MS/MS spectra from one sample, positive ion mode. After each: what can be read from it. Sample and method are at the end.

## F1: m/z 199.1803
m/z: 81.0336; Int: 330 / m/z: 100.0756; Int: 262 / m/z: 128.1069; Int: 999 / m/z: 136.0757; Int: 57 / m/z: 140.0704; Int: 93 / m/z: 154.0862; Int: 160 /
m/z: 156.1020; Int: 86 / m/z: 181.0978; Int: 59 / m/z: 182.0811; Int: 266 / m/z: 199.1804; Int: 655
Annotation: Ion formula probably C11H23N2O+. Estimated probability 0.70. RT = 0.6 min.
Fragment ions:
  199.1804 C11H23N2O+ (precursor)
  128.1069 C7H14NO+ (loss of C4H9N)
  100.0756 C5H10NO+ (loss of C6H13N)
  81.0336 C5H5O+ (loss of C6H18N2)

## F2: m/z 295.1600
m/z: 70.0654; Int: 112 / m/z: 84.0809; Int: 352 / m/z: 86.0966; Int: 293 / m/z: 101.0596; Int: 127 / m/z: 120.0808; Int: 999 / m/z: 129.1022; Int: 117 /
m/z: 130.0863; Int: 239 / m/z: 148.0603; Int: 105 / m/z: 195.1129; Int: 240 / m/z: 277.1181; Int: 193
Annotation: By mass alone: 120.0808 C8H10N+, 86.0966 C5H12N+, 84.0809 C5H10N+, 70.0654 C4H8N+. Commonly read as 120.0808 (phenylalanine immonium), 86.0966 (leucine or isoleucine immonium), 84.0809 (lysine or pipecolate immonium), though other structures fit. RT = 0.6 min

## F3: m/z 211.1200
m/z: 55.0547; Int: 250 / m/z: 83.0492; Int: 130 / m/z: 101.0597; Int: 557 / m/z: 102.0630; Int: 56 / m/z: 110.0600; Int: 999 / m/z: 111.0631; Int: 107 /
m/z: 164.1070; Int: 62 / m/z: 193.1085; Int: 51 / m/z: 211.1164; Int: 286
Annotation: Ion C9H15N4O2+, likely [M+H]+ of C9H14N4O2; structure open. This scan alone may not settle the call. Estimated probability 0.73. RT = 0.6 min.
Fragment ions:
  193.1085 C9H13N4O+ (loss of H2O)
  110.0600 C6H8NO+ (loss of C3H7N3O)
  101.0597 C5H9O2+ (loss of C4H6N4)
  83.0492 C5H7O+ (loss of C4H8N4O)
  55.0547 C4H7+ (loss of C5H8N4O2)

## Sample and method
Species: Homo sapiens
Mass spectrometer: Q Exactive
Material: feces
Extract: ethanol-water (9:1)
Clinical group: healthy
Method: C18 positive ESI, Q Exactive
Study: Amerindians UrbanizationGradient
Tags: feces, urine, skin, urban
Repository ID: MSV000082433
